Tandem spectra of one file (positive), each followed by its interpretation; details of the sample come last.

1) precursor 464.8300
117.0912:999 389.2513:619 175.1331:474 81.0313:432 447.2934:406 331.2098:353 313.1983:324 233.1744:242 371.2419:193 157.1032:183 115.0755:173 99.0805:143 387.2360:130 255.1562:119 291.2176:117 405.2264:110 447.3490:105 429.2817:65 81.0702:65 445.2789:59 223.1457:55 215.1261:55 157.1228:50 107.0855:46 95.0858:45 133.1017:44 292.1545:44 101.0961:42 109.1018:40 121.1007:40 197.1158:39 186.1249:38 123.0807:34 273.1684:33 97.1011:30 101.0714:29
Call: By mass alone: 117.0912 C6H13O2+, 115.0755 C6H11O2+, 99.0805 C6H11O+, 81.0702 C6H9+. Observed at 10.6 min.

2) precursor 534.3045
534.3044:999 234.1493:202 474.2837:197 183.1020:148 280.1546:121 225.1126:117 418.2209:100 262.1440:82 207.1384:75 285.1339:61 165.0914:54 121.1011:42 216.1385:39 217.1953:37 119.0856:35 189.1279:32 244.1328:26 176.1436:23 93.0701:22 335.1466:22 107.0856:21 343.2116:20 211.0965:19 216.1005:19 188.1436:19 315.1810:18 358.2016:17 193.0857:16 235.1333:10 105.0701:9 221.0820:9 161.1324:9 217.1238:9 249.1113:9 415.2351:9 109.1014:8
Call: Likely formula C27H45NO8 ([M+Na]+, ion C27H45NNaO8+). Observed at 10.6 min.
Fragment ions: 93.0701: C7H9+; 105.0701: C8H9+; 107.0856: C8H11+; 109.1014: C8H13+; 119.0856: C9H11+; 121.1011: C9H13+; 161.1324: C12H17+; 165.0914: C10H13O2+; 176.1436: C12H18N+; 183.1020: C10H15O3+; 188.1436: C13H18N+; 189.1279: C13H17O+; 193.0857: C11H13O3+; 207.1384: C13H19O2+; 211.0965: C11H15O4+; 216.1005: C11H15NNaO2+; 216.1385: C14H18NO+; 217.1953: C16H25+; 221.0820: C12H13O4+; 225.1126: C12H17O4+; 234.1493: C14H20NO2+; 235.1333: C14H19O3+; 244.1328: C15H18NO2+; 262.1440: C15H20NO3+; 280.1546: C15H22NO4+; 285.1339: C14H21O6+; 315.1810: C16H27O6+; 335.1466: C16H24NaO6+; 343.2116: C18H31O6+; 418.2209: C21H33NNaO6+; 474.2837: C25H41NNaO6+ (loss of C2H4O2); 534.3044: C27H45NNaO8+ precursor

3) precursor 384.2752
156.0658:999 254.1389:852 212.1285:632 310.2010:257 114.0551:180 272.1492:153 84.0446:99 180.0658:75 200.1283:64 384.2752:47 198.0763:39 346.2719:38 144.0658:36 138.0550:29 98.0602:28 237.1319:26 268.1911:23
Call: Ion formula probably C21H38NO5+. Observed at 10.6 min.
Fragment ions: 84.0446: C4H6NO+; 114.0551: C5H8NO2+; 156.0658: C7H10NO3+; 180.0658: C9H10NO3+; 200.1283: C10H18NO3+; 212.1285: C11H18NO3+; 254.1389: C13H20NO4+; 272.1492: C13H22NO5+; 310.2010: C17H28NO4+ (loss of C4H10O); 384.2752: C21H38NO5+ precursor

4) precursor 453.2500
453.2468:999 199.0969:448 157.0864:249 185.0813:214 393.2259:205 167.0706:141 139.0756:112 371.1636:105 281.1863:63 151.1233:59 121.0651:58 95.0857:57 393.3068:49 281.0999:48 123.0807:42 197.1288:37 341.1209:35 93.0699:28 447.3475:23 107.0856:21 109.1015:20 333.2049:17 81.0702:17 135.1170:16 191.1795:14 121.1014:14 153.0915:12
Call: Ranked ion formulas (unconfirmed): C25H33N4O4+, score 0.36. By mass alone: 167.0706 C9H11O3+, 157.0864 C8H13O3+, 151.1233 C9H15N2+, 139.0756 C8H11O2+, 123.0807 C8H11O+, 121.0651 C8H9O+, 95.0857 C7H11+, 93.0699 C7H9+. Observed at 10.6 min.

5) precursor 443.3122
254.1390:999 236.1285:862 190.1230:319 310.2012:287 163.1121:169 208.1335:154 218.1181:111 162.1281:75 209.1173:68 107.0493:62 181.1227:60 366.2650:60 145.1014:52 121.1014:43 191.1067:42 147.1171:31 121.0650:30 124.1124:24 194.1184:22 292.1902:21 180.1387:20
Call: Ranked ion formulas (unconfirmed): C23H43N2O6+, score 0.79. Under C23H43N2O6+: fragments: 366.2650 C21H36NO4+, 310.2012 C17H28NO4+, 254.1390 C13H20NO4+, 236.1285 C13H18NO3+, 218.1181 C13H16NO2+, 209.1173 C12H17O3+, 208.1335 C12H18NO2+, 191.1067 C12H15O2+, 190.1230 C12H16NO+, 181.1227 C11H17O2+, 163.1121 C11H15O+, 162.1281 C11H16N+, 145.1014 C11H13+, 121.1014 C9H13+, 107.0493 C7H7O+. Observed at 10.6 min.

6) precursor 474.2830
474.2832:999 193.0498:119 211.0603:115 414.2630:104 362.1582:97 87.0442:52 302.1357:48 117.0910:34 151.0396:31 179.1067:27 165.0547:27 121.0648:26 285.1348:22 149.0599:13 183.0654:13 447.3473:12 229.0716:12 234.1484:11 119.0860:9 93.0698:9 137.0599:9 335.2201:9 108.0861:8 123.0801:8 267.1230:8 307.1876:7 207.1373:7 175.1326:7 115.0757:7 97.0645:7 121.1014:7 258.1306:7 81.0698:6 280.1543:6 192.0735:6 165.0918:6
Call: Ion formula probably C25H41NNaO6+. Observed at 10.7 min.
Fragment ions: 81.0698: C6H9+; 87.0442: C4H7O2+; 93.0698: C7H9+; 97.0645: C6H9O+; 115.0757: C6H11O2+; 117.0910: C6H13O2+; 119.0860: C9H11+; 121.0648: C8H9O+; 121.1014: C9H13+; 123.0801: C8H11O+; 137.0599: C8H9O2+; 149.0599: C9H9O2+; 151.0396: C8H7O3+; 165.0547: C9H9O3+; 165.0918: C10H13O2+; 175.1326: C9H19O3+; 179.1067: C11H15O2+; 183.0654: C9H11O4+; 193.0498: C10H9O4+; 207.1373: C13H19O2+; 211.0603: C10H11O5+; 229.0716: C10H13O6+; 234.1484: C14H20NO2+; 258.1306: C10H21NNaO5+; 267.1230: C14H19O5+; 280.1543: C15H22NO4+; 285.1348: C15H20NNaO3+•; 302.1357: C15H21NNaO4+; 307.1876: C16H28NaO4+; 335.2201: C18H32NaO4+; 362.1582: C17H25NNaO6+; 414.2630: C23H37NNaO4+ (loss of C2H4O2); 474.2832: C25H41NNaO6+ precursor

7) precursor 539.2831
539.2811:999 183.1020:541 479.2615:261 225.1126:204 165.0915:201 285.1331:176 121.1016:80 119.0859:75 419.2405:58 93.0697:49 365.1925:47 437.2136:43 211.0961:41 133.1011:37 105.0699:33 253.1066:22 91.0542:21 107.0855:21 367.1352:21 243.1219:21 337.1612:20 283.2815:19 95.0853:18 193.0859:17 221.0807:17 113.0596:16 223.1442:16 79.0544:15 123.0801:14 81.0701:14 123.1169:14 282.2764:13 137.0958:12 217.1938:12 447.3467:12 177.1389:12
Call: Likely formula C26H44O10 ([M+Na]+, ion C26H44NaO10+). Observed at 10.6 min.
Fragment ions: 93.0697: C7H9+; 105.0699: C8H9+; 119.0859: C9H11+; 121.1016: C9H13+; 133.1011: C10H13+; 165.0915: C10H13O2+; 183.1020: C10H15O3+; 211.0961: C11H15O4+; 225.1126: C12H17O4+; 285.1331: C14H21O6+; 419.2405: C22H36NaO6+; 437.2136: C21H34NaO8+; 479.2615: C24H40NaO8+ (loss of C2H4O2); 539.2811: C26H44NaO10+ precursor

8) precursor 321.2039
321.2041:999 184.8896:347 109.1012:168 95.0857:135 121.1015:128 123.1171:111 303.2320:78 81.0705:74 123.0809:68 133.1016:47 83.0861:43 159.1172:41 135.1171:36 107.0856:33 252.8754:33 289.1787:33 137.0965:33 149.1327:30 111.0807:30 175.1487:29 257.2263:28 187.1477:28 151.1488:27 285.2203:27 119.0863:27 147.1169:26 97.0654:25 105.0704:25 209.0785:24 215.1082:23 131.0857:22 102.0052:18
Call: The ion is C17H30NaO4+. Another ion of the same compound would help confirm this. Observed at 10.6 min.
Fragment ions: 81.0705: C6H9+; 83.0861: C6H11+; 95.0857: C7H11+; 97.0654: C6H9O+; 105.0704: C8H9+; 107.0856: C8H11+; 109.1012: C8H13+; 111.0807: C7H11O+; 119.0863: C9H11+; 121.1015: C9H13+; 123.0809: C8H11O+; 123.1171: C9H15+; 131.0857: C10H11+; 133.1016: C10H13+; 135.1171: C10H15+; 137.0965: C9H13O+; 147.1169: C11H15+; 149.1327: C11H17+; 151.1488: C11H19+; 159.1172: C12H15+; 175.1487: C13H19+; 187.1477: C14H19+; 209.0785: C9H14NaO4+; 289.1787: C16H26NaO3+ (loss of CH4O); 321.2041: C17H30NaO4+ precursor

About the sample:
Organism: Pseudo-nitzschia subpacifica
Mass spectrometer: Q-Exactive
Material: culture dissolved organic matter
Extract: filtered (DOM)
Title: Pseudonitzschia Metabolomes
